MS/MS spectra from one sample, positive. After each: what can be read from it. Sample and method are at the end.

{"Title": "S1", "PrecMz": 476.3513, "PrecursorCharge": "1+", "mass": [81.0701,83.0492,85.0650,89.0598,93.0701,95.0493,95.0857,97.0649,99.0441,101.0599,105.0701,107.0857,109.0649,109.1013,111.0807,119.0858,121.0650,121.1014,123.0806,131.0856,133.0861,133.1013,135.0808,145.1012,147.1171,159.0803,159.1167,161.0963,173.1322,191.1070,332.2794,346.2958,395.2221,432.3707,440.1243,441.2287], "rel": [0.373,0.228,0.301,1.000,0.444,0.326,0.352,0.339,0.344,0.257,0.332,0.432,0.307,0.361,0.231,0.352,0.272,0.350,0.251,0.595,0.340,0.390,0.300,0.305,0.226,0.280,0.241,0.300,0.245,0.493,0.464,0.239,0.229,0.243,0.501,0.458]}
Fragments with one fitting formula: 173.1322 C13H17+, 159.1167 C12H15+, 159.0803 C11H11O+, 147.1171 C11H15+, 145.1012 C11H13+, 135.0808 C9H11O+, 133.1013 C10H13+, 133.0861 C6H13O3+, 131.0856 C10H11+, 123.0806 C8H11O+, 121.1014 C9H13+, 121.0650 C8H9O+, 119.0858 C9H11+, 111.0807 C7H11O+, 109.1013 C8H13+, 109.0649 C7H9O+, 107.0857 C8H11+, 105.0701 C8H9+, 101.0599 C5H9O2+, 99.0441 C5H7O2+, 97.0649 C6H9O+, 95.0857 C7H11+, 95.0493 C6H7O+, 93.0701 C7H9+, 89.0598 C4H9O2+, 85.0650 C5H9O+, 83.0492 C5H7O+, 81.0701 C6H9+. Possible markers: 133.0861 (polyethylene glycol unit), 89.0598 (polyethylene glycol unit). Eluted at 9.0 min.

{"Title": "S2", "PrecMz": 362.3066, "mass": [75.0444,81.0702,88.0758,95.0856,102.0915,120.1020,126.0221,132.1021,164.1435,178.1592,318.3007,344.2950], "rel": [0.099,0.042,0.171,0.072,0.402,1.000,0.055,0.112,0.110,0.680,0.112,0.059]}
Formula candidates: C23H40NO2+ (91% of fragment height). The first would be C23H39NO2 as [M+H]+. Under C23H40NO2+: fragments: 344.2950 C23H38NO+, 178.1592 C12H20N+, 164.1435 C11H18N+, 132.1021 C6H14NO2+, 120.1020 C5H14NO2+, 102.0915 C5H12NO+, 95.0856 C7H11+, 88.0758 C4H10NO+, 81.0702 C6H9+, 75.0444 C3H7O2+. Eluted at 9.3 min.

{"Title": "S3", "PrecMz": 396.2382, "PrecursorCharge": "1+", "mass": [81.0701,83.0857,89.0598,93.0700,95.0855,97.0648,99.0442,107.0856,109.0648,109.1013,117.0911,119.0857,121.1012,129.0699,133.1013,143.0856,157.1014,167.0856,185.0962,197.2012,198.2045,217.1226,229.1226,257.1183,269.1545,289.1442,301.1812,319.1909,329.1754,329.2127,347.1864,361.2011,361.2394,378.3167,378.3586,379.2126], "rel": [0.170,0.114,0.243,0.139,0.155,0.220,0.163,0.170,0.125,0.145,0.219,0.272,0.163,0.211,0.146,0.230,0.172,0.715,1.000,0.153,0.162,0.281,0.266,0.216,0.116,0.199,0.183,0.337,0.155,0.144,0.228,0.156,0.189,0.530,0.141,0.162], "annotation": ["C6H9+","C6H11+","","C7H9+","C7H11+","C6H9O+","C5H7O2+","C8H11+","C7H9O+","C8H13+","C6H13O2+","C9H11+","C9H13+","C10H9+","C10H13+","C11H11+","C12H13+","C13H11+","C13H13O+","","","C14H17O2+ loss of C7H17NO4","","","C18H21O2+ loss of C3H13NO4","","","C19H27O4+ loss of C2H7NO2","C20H25O4+ loss of CH9NO2","","C20H27O5+ loss of CH7NO","C21H29O5+ loss of H2O + NH3","","","","C21H31O6+ loss of NH3"]}
Likely formula C21H30O6 ([M+NH4]+, ion C21H34NO6+). (p = 0.90). Eluted at 10.0 min.

{"Title": "S4", "PrecMz": 424.3636, "PrecursorCharge": "1+", "mass": [83.0858,85.1014,87.0442,87.0806,89.0599,99.1170,101.0600,103.0755,117.0911,131.1069,133.0862,141.1639,185.1901,229.2164,239.1493,243.2321,273.2419,287.2581,301.2744,407.3375], "rel": [0.086,0.720,0.105,0.103,1.000,0.073,0.044,0.187,0.058,0.189,0.203,0.080,0.076,0.138,0.126,0.179,0.059,0.098,0.063,0.111], "annotation": ["C6H11+","C6H13+","C4H7O2+","C5H11O+","","C7H15+","C5H9O2+","C5H11O2+","C6H13O2+","C7H15O2+","","C10H21+","C12H25O+","C14H29O2+ loss of C8H21NO4","C10H23O6+ loss of C12H27N","","","","","C22H47O6+ loss of NH3"]}
Likely Laureth-5, CCCCCCCCCCCCOCCOCCOCCOCCOCCO or a close isomer (C22H46O6, [M+NH4]+). (p = 0.70). Eluted at 11.3 min.

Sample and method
Source given for the study: environmental samples
Instrument: Q Exactive
Study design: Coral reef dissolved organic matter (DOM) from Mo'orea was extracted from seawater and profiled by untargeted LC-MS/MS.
Material: seawater DOM (PPL extract)
Setting: coral reef, Mo'orea
Method: Q Exactive LC-MS/MS, PPL extract
Project: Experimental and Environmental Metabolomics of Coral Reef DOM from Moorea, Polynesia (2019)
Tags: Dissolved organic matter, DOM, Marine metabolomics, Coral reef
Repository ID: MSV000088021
